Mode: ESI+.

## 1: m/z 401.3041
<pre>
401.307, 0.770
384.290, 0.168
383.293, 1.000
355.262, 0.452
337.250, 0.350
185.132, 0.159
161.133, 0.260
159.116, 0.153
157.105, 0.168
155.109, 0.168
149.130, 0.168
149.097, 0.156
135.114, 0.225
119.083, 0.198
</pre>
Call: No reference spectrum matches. No confident formula. Precursor loses H2O to 383.293, C2H6O to 355.262. Low-mass fragments fit 159.116 C12H15+. Eluted at 390 s.

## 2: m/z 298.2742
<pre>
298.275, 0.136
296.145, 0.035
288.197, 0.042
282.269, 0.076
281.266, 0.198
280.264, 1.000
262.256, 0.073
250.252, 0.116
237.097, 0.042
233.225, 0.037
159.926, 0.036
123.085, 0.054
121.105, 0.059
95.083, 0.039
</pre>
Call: C18H36NO2+; most likely C18H35NO2 as [M+H]+. No structure assigned. This scan alone may not settle the call. Confidence 0.74. Eluted at 393 s.

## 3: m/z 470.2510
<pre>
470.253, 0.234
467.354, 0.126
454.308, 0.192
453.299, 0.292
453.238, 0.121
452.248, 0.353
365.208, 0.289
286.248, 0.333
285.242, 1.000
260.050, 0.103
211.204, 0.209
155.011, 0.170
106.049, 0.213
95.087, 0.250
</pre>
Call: Fragment formulas: 365.208 C17H34O6P+, 285.242 C17H33O3+. Tentatively the lipid LPS 14:0 (C20H40NO9P, [M+H]+). Confidence 0.50. Eluted at 394 s.

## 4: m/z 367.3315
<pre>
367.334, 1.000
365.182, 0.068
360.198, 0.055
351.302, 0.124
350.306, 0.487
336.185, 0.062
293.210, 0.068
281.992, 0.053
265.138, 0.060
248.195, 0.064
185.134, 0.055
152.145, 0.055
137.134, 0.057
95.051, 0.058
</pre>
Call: Tentative composition C22H43N2O2+. Eluted at 394 s.

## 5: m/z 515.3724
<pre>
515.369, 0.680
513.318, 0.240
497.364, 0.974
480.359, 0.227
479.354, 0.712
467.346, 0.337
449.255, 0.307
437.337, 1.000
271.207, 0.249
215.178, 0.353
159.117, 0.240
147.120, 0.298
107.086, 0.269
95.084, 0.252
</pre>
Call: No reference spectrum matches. No confident formula. Low-mass fragments fit 159.117 C12H15+, 107.086 C8H11+. Eluted at 395 s.

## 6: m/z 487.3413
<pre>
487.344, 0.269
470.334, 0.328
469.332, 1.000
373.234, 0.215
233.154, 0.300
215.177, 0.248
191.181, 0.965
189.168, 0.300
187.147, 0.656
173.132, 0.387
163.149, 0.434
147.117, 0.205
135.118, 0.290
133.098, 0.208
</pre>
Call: Composition C30H47O5+; not identified further. This scan alone may not settle the call. Eluted at 396 s.

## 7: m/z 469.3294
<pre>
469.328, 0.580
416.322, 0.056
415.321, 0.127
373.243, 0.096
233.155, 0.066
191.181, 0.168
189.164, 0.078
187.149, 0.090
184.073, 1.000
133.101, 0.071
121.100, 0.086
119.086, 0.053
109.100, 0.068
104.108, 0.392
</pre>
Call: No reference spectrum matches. No confident formula. Low-mass fragments fit 133.101 C10H13+, 119.086 C9H11+. Eluted at 397 s.

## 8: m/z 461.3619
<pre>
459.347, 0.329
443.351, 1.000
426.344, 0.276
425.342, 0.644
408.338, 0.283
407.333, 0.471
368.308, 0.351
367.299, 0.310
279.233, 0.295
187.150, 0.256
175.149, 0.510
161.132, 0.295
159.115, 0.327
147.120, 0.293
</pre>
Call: C29H49O4+; most likely C29H48O4 as [M+H]+. No structure assigned. Eluted at 397 s.

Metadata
Sample origin: Mus musculus
MS platform: maXis
Project: CalTech murine model autism study
Repository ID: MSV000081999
